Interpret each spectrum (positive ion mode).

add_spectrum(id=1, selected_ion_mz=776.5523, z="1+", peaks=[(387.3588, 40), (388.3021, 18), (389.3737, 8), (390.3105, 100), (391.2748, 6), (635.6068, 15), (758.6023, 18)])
Probably PE 40:5, C45H80NO8P, as [M+H-H2O]+. Estimated probability 0.73. Observed at 53.3 min.
Peaks: 390.3105 = C21H45NO3P+; 387.3588 = C27H47O+

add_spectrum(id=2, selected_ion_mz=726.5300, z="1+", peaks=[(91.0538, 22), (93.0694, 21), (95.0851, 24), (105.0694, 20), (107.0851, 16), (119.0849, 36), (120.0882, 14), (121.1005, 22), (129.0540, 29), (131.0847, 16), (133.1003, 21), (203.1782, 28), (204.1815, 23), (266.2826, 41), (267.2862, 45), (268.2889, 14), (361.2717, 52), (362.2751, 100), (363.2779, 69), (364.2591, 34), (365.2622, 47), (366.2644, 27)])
Fragments with one fitting formula: 133.1003 C10H13+, 131.0847 C10H11+, 129.0540 C6H9O3+, 121.1005 C9H13+, 119.0849 C9H11+, 107.0851 C8H11+, 105.0694 C8H9+, 95.0851 C7H11+, 93.0694 C7H9+, 91.0538 C7H7+. Often a marker: 91.0538 (benzyl or tropylium); isomers are possible. Observed at 52.5 min.

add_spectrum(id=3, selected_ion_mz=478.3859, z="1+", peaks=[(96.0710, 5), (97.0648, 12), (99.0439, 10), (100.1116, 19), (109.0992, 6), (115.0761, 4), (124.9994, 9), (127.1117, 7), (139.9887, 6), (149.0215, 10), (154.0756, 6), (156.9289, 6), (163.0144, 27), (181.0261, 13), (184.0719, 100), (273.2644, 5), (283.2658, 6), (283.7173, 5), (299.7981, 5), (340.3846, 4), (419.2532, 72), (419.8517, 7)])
Fragments with one fitting formula: 127.1117 C8H15O+, 100.1116 C6H14N+, 99.0439 C5H7O2+, 97.0648 C6H9O+. Observed at 51.3 min.

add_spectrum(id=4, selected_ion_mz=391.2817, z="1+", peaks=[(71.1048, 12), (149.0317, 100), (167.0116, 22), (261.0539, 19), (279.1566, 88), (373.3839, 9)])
Likely formula C24H38O4 ([M+H]+, ion C24H39O4+). Much of the strong signal is not assigned to this ion. Observed at 54.9 min.

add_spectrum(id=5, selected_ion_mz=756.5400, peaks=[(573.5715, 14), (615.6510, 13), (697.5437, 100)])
Tentative formulas, best first: C42H80NO6P2+ 0.26. Observed at 56.8 min.

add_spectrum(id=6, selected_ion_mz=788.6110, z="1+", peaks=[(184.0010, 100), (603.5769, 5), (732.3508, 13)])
Tentative composition C44H87NO8P+. Observed at 60.7 min.

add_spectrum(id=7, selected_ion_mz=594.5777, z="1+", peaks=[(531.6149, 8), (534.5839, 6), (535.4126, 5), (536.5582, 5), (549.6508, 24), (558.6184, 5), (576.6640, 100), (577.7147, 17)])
Tentative composition C38H76NO3+. A better scan would help confirm this. Much of the strong signal is not assigned to this ion. Observed at 59.4 min.

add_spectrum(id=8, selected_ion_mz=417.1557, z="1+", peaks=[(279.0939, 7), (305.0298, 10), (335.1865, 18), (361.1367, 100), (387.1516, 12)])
Ion formula C19H31O6P2+; adduct and structure open. A better scan would help confirm this. Much of the strong signal is not assigned to this ion. Observed at 54.1 min.

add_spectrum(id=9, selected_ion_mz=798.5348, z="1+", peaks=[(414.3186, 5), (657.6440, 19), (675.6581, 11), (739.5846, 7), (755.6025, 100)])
Ion formula C45H78NNaO7P+; adduct and structure open. A better scan would help confirm this. Much of the strong signal is not assigned to this ion. Observed at 55.6 min.

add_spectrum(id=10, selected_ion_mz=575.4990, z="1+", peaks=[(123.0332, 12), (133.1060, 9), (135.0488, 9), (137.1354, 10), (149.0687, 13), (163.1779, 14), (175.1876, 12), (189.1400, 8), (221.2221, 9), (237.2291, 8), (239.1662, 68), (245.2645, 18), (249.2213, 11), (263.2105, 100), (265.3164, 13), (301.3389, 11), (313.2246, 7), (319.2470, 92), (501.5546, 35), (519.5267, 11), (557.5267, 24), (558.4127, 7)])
Ion formula C37H67O4+; adduct and structure open. A better scan would help confirm this. Observed at 51.1 min.

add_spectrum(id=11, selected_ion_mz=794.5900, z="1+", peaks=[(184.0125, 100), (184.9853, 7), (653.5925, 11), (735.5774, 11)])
Tentative composition C46H83NO7P+. What was isolated is the M+2 isotope of that ion. Estimated probability 0.51. Observed at 53.3 min.

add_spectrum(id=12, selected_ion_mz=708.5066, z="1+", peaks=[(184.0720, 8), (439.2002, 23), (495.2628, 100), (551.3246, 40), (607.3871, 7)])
Tentative formulas, best first: C44H71NO4P+ 0.15. Observed at 59.3 min.

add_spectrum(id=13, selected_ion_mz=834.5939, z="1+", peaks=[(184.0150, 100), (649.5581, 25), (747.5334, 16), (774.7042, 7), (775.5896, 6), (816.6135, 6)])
A weak lead: PC 40:6, C48H84NO8P, [M+H]+. Estimated probability 0.59. Observed at 51.8 min.
Peaks: 747.5334 = C47H74NO4P+•; 184.0150 = C7H7NO3P+

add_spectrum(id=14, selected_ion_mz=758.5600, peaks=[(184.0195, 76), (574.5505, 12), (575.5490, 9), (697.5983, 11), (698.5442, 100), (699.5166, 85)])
Tentative composition C40H82NNaO8P+. Another ion of the same compound would help confirm this. Observed at 54.0 min.

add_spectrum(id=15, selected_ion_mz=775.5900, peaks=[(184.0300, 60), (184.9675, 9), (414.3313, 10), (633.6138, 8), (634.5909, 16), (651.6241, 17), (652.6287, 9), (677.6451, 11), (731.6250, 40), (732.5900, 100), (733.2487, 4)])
Tentative composition C42H84N2O8P+. Observed at 57.0 min.

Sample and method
Source: Mus musculus
Mass spectrometer: LTQ Orbitrap Velos
Study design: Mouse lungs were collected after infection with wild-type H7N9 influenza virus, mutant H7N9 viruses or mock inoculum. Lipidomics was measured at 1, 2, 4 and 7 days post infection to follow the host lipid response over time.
Material: lung
Method: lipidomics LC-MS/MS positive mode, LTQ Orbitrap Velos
Treatment: mock infection (PBS)
Time: 2 days
Dataset: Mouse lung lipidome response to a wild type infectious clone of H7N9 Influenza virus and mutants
